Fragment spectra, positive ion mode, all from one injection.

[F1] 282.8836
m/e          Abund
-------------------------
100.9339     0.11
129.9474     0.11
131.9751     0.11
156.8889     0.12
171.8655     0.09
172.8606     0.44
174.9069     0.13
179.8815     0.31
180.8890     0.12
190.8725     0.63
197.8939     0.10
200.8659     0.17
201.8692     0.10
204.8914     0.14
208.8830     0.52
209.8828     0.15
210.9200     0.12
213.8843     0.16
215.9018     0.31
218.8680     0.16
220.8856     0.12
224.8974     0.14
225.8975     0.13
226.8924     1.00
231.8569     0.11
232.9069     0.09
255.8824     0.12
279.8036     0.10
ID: Reads as inorganic or metal-containing ion. It comes off at 12.4 min.

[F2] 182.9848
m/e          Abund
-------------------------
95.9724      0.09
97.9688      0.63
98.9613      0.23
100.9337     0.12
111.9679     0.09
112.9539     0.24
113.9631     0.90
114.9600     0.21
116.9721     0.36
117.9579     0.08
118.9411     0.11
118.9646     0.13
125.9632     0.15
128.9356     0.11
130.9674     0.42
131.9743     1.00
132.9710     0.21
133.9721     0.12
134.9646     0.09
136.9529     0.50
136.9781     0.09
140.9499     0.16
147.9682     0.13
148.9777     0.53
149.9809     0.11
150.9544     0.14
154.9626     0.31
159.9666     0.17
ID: Reads as inorganic or metal-containing ion. It comes off at 12.4 min.

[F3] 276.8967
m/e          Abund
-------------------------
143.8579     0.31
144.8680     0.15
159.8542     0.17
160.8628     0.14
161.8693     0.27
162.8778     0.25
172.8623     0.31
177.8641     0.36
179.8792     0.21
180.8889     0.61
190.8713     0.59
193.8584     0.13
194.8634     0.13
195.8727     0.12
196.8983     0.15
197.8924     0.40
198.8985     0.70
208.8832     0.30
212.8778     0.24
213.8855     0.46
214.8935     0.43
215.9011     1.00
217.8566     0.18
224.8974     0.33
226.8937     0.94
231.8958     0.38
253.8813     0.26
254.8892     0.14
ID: Reads as inorganic or metal-containing ion. It comes off at 12.4 min.

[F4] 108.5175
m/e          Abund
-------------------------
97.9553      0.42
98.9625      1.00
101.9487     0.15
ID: Reads as inorganic or metal-containing ion. It comes off at 12.2 min.

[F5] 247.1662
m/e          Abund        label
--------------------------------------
83.0614      0.04
107.0601     0.10         C6H7N2+
124.0866     1.00         C6H10N3+
125.0884     0.09
141.9596     0.02
148.0882     0.27
149.0871     0.07
165.1134     0.08         C8H13N4+ (C4H6N2 lost)
166.1132     0.03
189.1130     0.02
ID: Composition C12H19N6+; not identified further. This scan alone may not settle the call. It comes off at 12.2 min.

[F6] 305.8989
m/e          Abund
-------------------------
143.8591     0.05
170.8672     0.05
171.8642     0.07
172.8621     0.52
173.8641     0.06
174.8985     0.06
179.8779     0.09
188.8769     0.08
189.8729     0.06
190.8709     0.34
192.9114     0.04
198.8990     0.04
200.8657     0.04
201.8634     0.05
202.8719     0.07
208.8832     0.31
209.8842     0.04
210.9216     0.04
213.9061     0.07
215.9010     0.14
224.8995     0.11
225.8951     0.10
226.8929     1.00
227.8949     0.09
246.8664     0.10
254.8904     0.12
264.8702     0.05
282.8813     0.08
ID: Reads as inorganic or metal-containing ion. It comes off at 12.3 min.

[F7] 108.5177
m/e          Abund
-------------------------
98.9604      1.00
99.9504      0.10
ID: Reads as inorganic or metal-containing ion. This scan alone may not settle the call. It comes off at 12.2 min.

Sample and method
MS platform: maXis
Method: positive ESI, C18 RP-UPLC, maXis Impact, methanol blank
Run type: blank
